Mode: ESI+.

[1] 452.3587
407.3366 15 C22H47O6+ loss of CH3NO
239.1490 19 C10H23O6+
230.1749 11 C12H24NO3+
177.1123 7 C8H17O4+
173.1539 10 C10H21O2+
171.1380 100 C10H19O2+
159.1381 12 C9H19O2+
149.0235 11
144.1384 7
133.0859 38 C6H13O3+
117.0912 6 C6H13O2+
117.0548 9 C5H9O3+
115.1118 25 C7H15O+
111.1168 7 C8H15+
95.0854 7 C7H11+
89.0598 67 C4H9O2+
85.1014 17 C6H13+
83.0857 6 C6H11+
Annotation: Ion C23H50NO7+, likely [M+NH4]+ of C23H46O7; structure open. Observed at 668 s.

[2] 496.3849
496.3873 5 precursor
311.1699 5 C13H27O8+ loss of C12H27N
257.2473 4
177.1123 4 C8H17O4+
161.0811 11 C7H13O4+
133.0860 8 C6H13O3+
117.0910 2
117.0547 100 C5H9O3+
111.1170 2
109.1010 2
107.0856 3
103.0755 4
97.1013 3
95.0859 3
89.0599 31 C4H9O2+
87.0443 3
85.1014 12 C6H13+
81.0702 2
Annotation: [M+NH4]+ of C25H50O8; probably CCCCCCCCCCCCOCCOCCOCCOCCOCCOCC(=O)OC or a near isomer. Observed at 668 s.
Structure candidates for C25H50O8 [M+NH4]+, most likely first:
  CCCCCCCCCCCCOCCOCCOCCOCCOCCOCC(=O)OC (0.73)
  something else (0.27)

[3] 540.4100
489.0554 18
418.9956 100
400.9856 16
344.9754 17
299.0601 20
225.0431 15
223.0638 12
167.0554 24 C5H11O6+
123.1169 15 C9H15+
117.0546 23 C5H9O3+
109.1012 19 C8H13+
107.0857 15 C8H11+
95.0856 17 C7H11+
91.0576 38
89.0598 31 C4H9O2+
85.1014 15 C6H13+
85.0649 13 C5H9O+
81.0701 19 C6H9+
Annotation: Ion C27H58NO9+, likely [M+NH4]+ of C27H54O9; structure open. This scan alone may not settle the call. Observed at 669 s.
Structure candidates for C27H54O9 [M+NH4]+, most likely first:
  CCCCCCCCCCCCOCCOCCOCCOCCOCCOCCOCC(=O)OC (0.30)
  something else (0.70)

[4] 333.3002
151.0966 32 C6H15O4+ loss of C13H26
133.0860 20
107.0704 5 C4H11O3+
99.1170 2
97.1012 2
91.0543 3
89.0598 100
85.1013 22 C6H13+
83.0857 2
Annotation: [M+H]+ of C19H40O4; a weak lead is 2-[2-(2-tridecoxyethoxy)ethoxy]ethanol, CCCCCCCCCCCCCOCCOCCOCCO or something close to it. Observed at 669 s.
Structure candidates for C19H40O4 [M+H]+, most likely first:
  2-[2-(2-tridecoxyethoxy)ethoxy]ethanol, CCCCCCCCCCCCCOCCOCCOCCO (0.62)
  2-[2-[2-(11-methyldodecoxy)ethoxy]ethoxy]ethanol, CC(C)CCCCCCCCCCOCCOCCOCCO (0.04)
  something else (0.34)

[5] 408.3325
257.2480 4
223.1180 14 C9H19O6+ loss of C12H27N
195.1226 2
163.0967 5 C7H15O4+
161.0812 3
133.0859 2
131.1067 3
117.0547 100 C5H9O3+
115.1122 2
103.0754 3
89.0598 18
87.0442 5 C4H7O2+
85.1014 9 C6H13+
Annotation: [M+NH4]+ of C21H42O6; probably methyl 2-[2-[2-(2-dodecoxyethoxy)ethoxy]ethoxy]acetate, CCCCCCCCCCCCOCCOCCOCCOCC(=O)OC or a near isomer. Class: Carboxylic acids and derivatives. Observed at 670 s.
Structure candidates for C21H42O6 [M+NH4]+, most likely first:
  methyl 2-[2-[2-(2-dodecoxyethoxy)ethoxy]ethoxy]acetate, CCCCCCCCCCCCOCCOCCOCCOCC(=O)OC (0.73)
  something else (0.27)

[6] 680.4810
663.4539 28 C42H64O4P+ loss of NH3
607.3914 48 C38H56O4P+ loss of C4H11N
551.3286 48 C34H48O4P+ loss of C8H19N
495.2661 100 C30H40O4P+ loss of C12H27N
439.2034 57 C26H32O4P+
383.1407 31 C22H24O4P+
327.0782 14 C18H16O4P+
Annotation: [M+NH4]+ of C42H63O4P, probably Tris(2,4-di-tert-butylphenyl)phosphate, CC(C)(C)c1ccc(OP(=O)(Oc2ccc(C(C)(C)C)cc2C(C)(C)C)Oc2ccc(C(C)(C)C)cc2C(C)(C)C)c(C(C)(C)C)c1. Observed at 673 s.
Structure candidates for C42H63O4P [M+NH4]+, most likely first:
  Tris(2,4-di-tert-butylphenyl)phosphate, CC(C)(C)c1ccc(OP(=O)(Oc2ccc(C(C)(C)C)cc2C(C)(C)C)Oc2ccc(C(C)(C)C)cc2C(C)(C)C)c(C(C)(C)C)c1 (0.84)
  something else (0.16)

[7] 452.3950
435.3675 10 C24H51O6+ loss of NH3
301.2741 18
257.2481 8
239.1489 27 C10H23O6+
213.2212 11 C14H29O+
169.1953 10 C12H25+
149.0234 8
133.0860 42
117.0911 10 C6H13O2+
113.1325 8 C8H17+
111.1169 14 C8H15+
103.0758 5 C5H11O2+
99.1169 12 C7H15+
97.1012 16 C7H13+
89.0598 100
87.0443 8 C4H7O2+
85.1014 75 C6H13+
83.0858 10 C6H11+
Annotation: [M+NH4]+ of C24H50O6; a weak lead is CCCCCCCCCCCCCCOCCOCCOCCOCCOCCO or something close to it. Class: Organooxygen compounds. Observed at 675 s.
Structure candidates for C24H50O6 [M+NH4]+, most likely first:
  CCCCCCCCCCCCCCOCCOCCOCCOCCOCCO (0.66)
  something else (0.34)

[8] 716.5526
716.5482 3 precursor
699.5264 5 C36H75O12+ loss of NH3
329.3065 4
285.2794 7 C18H37O2+
241.2529 3
221.1385 3
177.1123 20 C8H17O4+
133.0860 59 C6H13O3+
117.0912 10 C6H13O2+
111.1171 3
99.1170 3
97.1011 6 C7H13+
89.0599 100 C4H9O2+
87.0443 11 C4H7O2+
85.1014 18 C6H13+
83.0858 4
Annotation: [M+NH4]+ of C36H74O12; a weak lead is CCCCCCCCCCCCCCOCCOCCOCCOCCOCCOCCOCCOCCOCCOCCOCCO or something close to it. Class: Organooxygen compounds. Observed at 678 s.
Structure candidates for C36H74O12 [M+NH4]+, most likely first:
  CCCCCCCCCCCCCCOCCOCCOCCOCCOCCOCCOCCOCCOCCOCCOCCO (0.69)
  something else (0.31)

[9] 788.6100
530.2776 3
494.9574 3
487.9350 3
233.1754 6 C12H25O4+
231.1963 5 C13H27O3+
175.1334 7 C9H19O3+
173.1538 100 C10H21O2+
117.0911 40 C6H13O2+
115.1119 61 C7H15O+
115.0754 4 C6H11O2+
101.0963 10 C6H13O+
99.0803 4
97.1012 5 C7H13+
95.0856 5 C7H11+
Annotation: Ion C40H86NO13+, likely [M+NH4]+ of C40H82O13; structure open. Observed at 678 s.
Structure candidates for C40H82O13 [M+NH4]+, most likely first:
  CCCCOCC(C)OCC(C)OCC(C)OCC(C)OCC(C)OCC(C)OCC(C)OCC(C)OCC(C)OCC(C)OCC(C)OCC(C)O (0.49)
  CCCCOC(C)COC(C)COC(C)COC(C)COC(C)COC(C)COC(C)COC(C)COC(C)COC(C)COC(C)COC(C)CO (0.15)
  something else (0.36)

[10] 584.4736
567.4468 8 C30H63O9+ loss of NH3
371.2278 5 C16H35O9+
329.3049 3
285.2789 6 C18H37O2+
221.1385 3
177.1122 16 C8H17O4+
133.0860 52 C6H13O3+
117.0910 6 C6H13O2+
111.1170 4
99.1170 2
97.1013 5 C7H13+
89.0598 100 C4H9O2+
87.0442 5 C4H7O2+
85.1014 17 C6H13+
83.0857 4 C6H11+
Annotation: [M+NH4]+ of C30H62O9; a weak lead is CCCCCCCCCCCCCCOCCOCCOCCOCCOCCOCCOCCOCCO or something close to it. Observed at 679 s.
Structure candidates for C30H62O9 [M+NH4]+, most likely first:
  CCCCCCCCCCCCCCOCCOCCOCCOCCOCCOCCOCCOCCO (0.65)
  something else (0.35)

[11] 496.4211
479.3944 16 C26H55O7+ loss of NH3
285.2786 5
283.1754 17 C12H27O7+
255.1439 2
195.1227 4
177.1122 13
133.0860 49
117.0912 2
111.1170 3
107.0701 4
99.1165 3
97.1012 4 C7H13+
95.0857 4
89.0598 100
87.0443 3
85.1013 15 C6H13+
83.0858 5 C6H11+
81.0701 3
Annotation: [M+NH4]+ of C26H54O7; a weak lead is 3,6,9,12,15,18-Hexaoxadotriacontan-1-ol, CCCCCCCCCCCCCCOCCOCCOCCOCCOCCOCCO or something close to it. Class: Organooxygen compounds. Observed at 680 s.
Structure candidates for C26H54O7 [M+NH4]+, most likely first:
  3,6,9,12,15,18-Hexaoxadotriacontan-1-ol, CCCCCCCCCCCCCCOCCOCCOCCOCCOCCOCCO (0.59)
  something else (0.41)

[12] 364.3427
347.3168 5 C20H43O4+ loss of NH3
332.2675 9
271.2632 19 C17H35O2+ loss of C3H11NO2
213.2221 5
169.1953 5 C12H25+ loss of C8H21NO4
151.0966 100 C6H15O4+
133.0858 14
111.1170 7 C8H15+
109.1013 5 C8H13+
107.0704 5 C4H11O3+
103.0754 25 C5H11O2+
99.1169 8 C7H15+
97.1013 10 C7H13+
95.0855 6 C7H11+
89.0598 87
87.0805 18 C5H11O+
85.1013 46 C6H13+
83.0856 7 C6H11+
Annotation: Ion C20H46NO4+, likely [M+NH4]+ of C20H42O4; structure open. Observed at 681 s.
Structure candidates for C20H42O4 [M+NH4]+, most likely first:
  2-[2-(2-tetradecoxyethoxy)ethoxy]ethanol, CCCCCCCCCCCCCCOCCOCCOCCO (0.10)
  CCCCCCCCCCCCOCCOCC(C)OCC(C)O (in silico) (0.06)
  something else (0.84)

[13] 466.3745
435.3672 21
239.1493 9 C10H23O6+
201.1485 100 C11H21O3+
173.1539 39 C10H21O2+
133.0860 32
119.0855 6 C9H11+
117.0913 10 C6H13O2+
117.0545 17 C5H9O3+
115.1119 27 C7H15O+
111.1165 6 C8H15+
107.0857 7 C8H11+
101.0963 7 C6H13O+
99.1169 11 C7H15+
97.1011 6 C7H13+
95.0854 6 C7H11+
89.0598 52
87.0441 10 C4H7O2+
85.1013 10 C6H13+
Annotation: Ion C24H52NO7+, likely [M+NH4]+ of C24H48O7; structure open. Observed at 682 s.

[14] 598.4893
301.2739 30 C18H37O3+
257.2473 22 C16H33O2+
213.2217 12 C14H29O+
171.1386 12 C10H19O2+
133.0861 19
131.1066 12 C7H15O2+
119.0856 12 C9H11+
117.0912 34 C6H13O2+
111.1169 19 C8H15+
109.1015 13 C8H13+
107.0855 11 C8H11+
99.1169 16 C7H15+
97.1014 20 C7H13+
89.0598 100
87.0443 12 C4H7O2+
85.1013 65 C6H13+
83.0858 12 C6H11+
81.0702 11 C6H9+
Annotation: Ion C31H68NO9+, likely [M+NH4]+ of C31H64O9; structure open. This scan alone may not settle the call. Observed at 682 s.

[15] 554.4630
429.3194 4
257.2475 29 C16H33O2+
221.1535 4
213.2215 4
177.1121 10
133.0861 6
131.1068 17 C7H15O2+
121.1012 4
117.0910 7 C6H13O2+
113.1325 4
113.0599 4 C6H9O2+
111.1170 6 C8H15+
99.1168 5 C7H15+
97.1012 8 C7H13+
95.0493 7 C6H7O+
89.0598 100
87.0440 6 C4H7O2+
85.1013 35 C6H13+
Annotation: Ion C29H64NO8+, likely [M+NH4]+ of C29H60O8; structure open. Observed at 683 s.
Structure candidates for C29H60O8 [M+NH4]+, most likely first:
  CCCCCCCCCCCCOCCOCCOCCOCCOCCOCCOCCOC(C)C (0.30)
  CCCCCCCCCCCCOCCOCCOCCOCCOCCOCCOCCOCCC (in silico) (0.06)
  something else (0.64)

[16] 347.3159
151.0966 30 C6H15O4+ loss of C14H28
133.0860 17
107.0704 5 C4H11O3+
97.1013 2
89.0598 100
85.1014 18 C6H13+
83.0858 2
Annotation: [M+H]+ of C20H42O4; probably 2-[2-(2-tetradecoxyethoxy)ethoxy]ethanol, CCCCCCCCCCCCCCOCCOCCOCCO or a near isomer. Class: Organooxygen compounds. Observed at 683 s.
Structure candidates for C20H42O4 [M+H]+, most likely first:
  2-[2-(2-tetradecoxyethoxy)ethoxy]ethanol, CCCCCCCCCCCCCCOCCOCCOCCO (0.72)
  something else (0.28)

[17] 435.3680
392.3459 5
239.1488 9 C10H23O6+ loss of C14H28
229.1798 4
195.1227 8 C8H19O5+
177.1121 6
171.1491 13
154.1225 30
137.0955 3
133.0860 47
121.1014 4
107.0703 4 C4H11O3+
97.1012 5 C7H13+
95.0858 6 C7H11+
93.0701 3
89.0598 100
85.1013 20 C6H13+
83.0858 5 C6H11+
81.0701 5 C6H9+
Annotation: [M+H]+ of C24H50O6; a weak lead is CCCCCCCCCCCCCCOCCOCCOCCOCCOCCO or something close to it. Observed at 683 s.
Structure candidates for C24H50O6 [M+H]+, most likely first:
  CCCCCCCCCCCCCCOCCOCCOCCOCCOCCO (0.54)
  something else (0.46)

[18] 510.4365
430.3217 21
301.2738 39
257.2480 18 C16H33O2+
213.2215 16 C14H29O+
175.1332 15 C9H19O3+
169.1950 14 C12H25+
133.0858 16
117.0910 17 C6H13O2+
113.1324 12 C8H17+
111.1170 22 C8H15+
107.0857 12 C8H11+
99.1168 19 C7H15+
97.1012 32 C7H13+
89.0598 81
87.0806 14 C5H11O+
87.0443 15 C4H7O2+
85.1013 100 C6H13+
83.0856 14 C6H11+
Annotation: [M+NH4]+ of C27H56O7; a weak lead is CCCCCCCCCCCCCCCOCCOCCOCCOCCOCCOCCO or something close to it. Class: Organooxygen compounds. Observed at 684 s.

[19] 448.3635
299.2199 19
235.2055 27 C16H27O+
217.1955 21 C16H25+
167.1065 33 C10H15O2+
166.1227 83 C10H16NO+
149.0961 60 C10H13O+
148.1120 23
147.1017 52 C7H15O3+
131.0857 20 C10H11+
121.1010 22 C9H13+
115.0754 100 C6H11O2+
111.1170 19 C8H15+
109.1013 23 C8H13+
107.0855 35 C8H11+
97.0648 29 C6H9O+
95.0856 32 C7H11+
85.0649 62 C5H9O+
81.0701 30 C6H9+
Annotation: Best ion formula, uncertain: C24H50NO6+. This scan alone may not settle the call. Observed at 684 s.

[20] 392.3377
255.2319 2
213.1646 2
185.1537 100 C11H21O2+
173.1538 7 C10H21O2+
171.1377 2
127.1119 9 C8H15O+
117.0912 2
115.1115 9 C7H15O+
115.0755 9 C6H11O2+
113.0959 2
111.1169 3
109.1013 4 C8H13+
101.0598 18 C5H9O2+
97.0648 2
89.0597 2
87.0441 7 C4H7O2+
85.1014 2
75.0444 3
Annotation: Best ion formula, uncertain: C21H46NO5+. This scan alone may not settle the call. Observed at 685 s.

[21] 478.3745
363.3108 28 C20H43O5+ loss of C5H9NO2
255.2323 4
230.1752 5 C12H24NO3+
199.1694 10 C12H23O2+
195.1229 13 C8H19O5+
177.1125 4
171.1380 100 C10H19O2+
159.1383 11 C9H19O2+
153.1274 10 C10H17O+
133.0860 13
111.1169 37 C8H15+
109.1012 3
99.1169 4
95.0857 4 C7H11+
89.0598 33
87.0442 13 C4H7O2+
85.1013 6 C6H13+
81.0702 3
Annotation: Ion C25H52NO7+, likely [M+NH4]+ of C25H48O7; structure open. This scan alone may not settle the call. Observed at 686 s.

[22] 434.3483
271.2263 5 C16H31O3+ loss of C7H17NO3
229.1799 13 C13H25O3+
201.1481 7 C11H21O3+
199.1691 8 C12H23O2+
171.1380 100 C10H19O2+
170.1173 3
153.0912 7 C9H13O2+
152.1072 5 C9H14NO+
141.1274 7 C9H17O+
123.1169 3
117.0545 3
111.1169 37 C8H15+
111.0805 3
109.1013 3
99.1168 7 C7H15+
95.0855 5 C7H11+
83.0857 3
81.0701 4
Annotation: Ion C23H48NO6+, likely [M+NH4]+ of C23H44O6; structure open. Observed at 687 s.

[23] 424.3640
407.3370 28 C22H47O6+ loss of NH3
301.2742 3
257.2487 5
239.1489 16 C10H23O6+ loss of C12H27N
213.2218 2
195.1227 4
177.1123 11
159.1171 3
151.0969 5 C6H15O4+
133.0860 53
111.1171 4
107.0856 2
99.1170 4
97.1013 6 C7H13+
95.0853 2
89.0598 100
85.1013 16 C6H13+
83.0857 3
Annotation: [M+NH4]+ of C22H46O6; probably Laureth-5, CCCCCCCCCCCCOCCOCCOCCOCCOCCO or a near isomer. Observed at 687 s.
Structure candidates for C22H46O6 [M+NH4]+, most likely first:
  Laureth-5, CCCCCCCCCCCCOCCOCCOCCOCCOCCO (0.82)
  something else (0.18)

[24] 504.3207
424.3638 3
407.3369 100 C22H47O6+ loss of H3NO3S
301.2735 4
257.2476 9 C16H33O2+
239.1489 25 C10H23O6+
195.1228 3
177.1123 14 C8H17O4+
151.0965 5 C6H15O4+
133.0860 56 C6H13O3+
117.0913 3
111.1168 5 C8H15+
109.1011 3
99.1169 3
97.1013 5 C7H13+
95.0856 3
89.0598 85 C4H9O2+
85.1013 14 C6H13+
81.0703 3
Annotation: [M+NH4]+ of C22H46O9S; probably C12-alkyl-5-ethoxy-sulfate, CCCCCCCCCCCCOCCOCCOCCOCCOCCOS(=O)(=O)O or a near isomer. Observed at 689 s.
Structure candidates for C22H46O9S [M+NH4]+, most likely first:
  C12-alkyl-5-ethoxy-sulfate, CCCCCCCCCCCCOCCOCCOCCOCCOCCOS(=O)(=O)O (0.74)
  something else (0.26)

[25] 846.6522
598.3029 3
581.2632 4
231.1951 12 C13H27O3+
222.1266 3
219.9099 3
175.1330 10 C9H19O3+
173.1537 100 C10H21O2+
170.8313 3
169.8268 4
117.0912 33 C6H13O2+
115.1119 62 C7H15O+
115.0756 6 C6H11O2+
114.1087 3
101.0963 10 C6H13O+
97.1015 4 C7H13+
93.0698 3
81.9153 3
Annotation: Ion C43H92NO14+, likely [M+NH4]+ of C43H88O14; structure open. Class: Organooxygen compounds. Observed at 689 s.
Structure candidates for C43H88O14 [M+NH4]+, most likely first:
  CCCCOCC(C)OCC(C)OCC(C)OCC(C)OCC(C)OCC(C)OCC(C)OCC(C)OCC(C)OCC(C)OCC(C)OCC(C)OCC(C)O (in silico) (0.17)
  CCCCOC(C)COC(C)COC(C)COC(C)COC(C)COC(C)COC(C)COC(C)COC(C)COC(C)COC(C)COC(C)COC(C)CO (0.09)
  something else (0.74)

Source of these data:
Source given for the study: environmental samples
MS platform: Q Exactive
Preparation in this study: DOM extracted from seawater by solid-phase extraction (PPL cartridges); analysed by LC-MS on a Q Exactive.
Sample: method: Q Exactive LC-MS; setting: coral reef; material: coral reef seawater dissolved organic matter; extract: solid-phase extraction (PPL)
Data set: DOM - Curacao Coral Reef
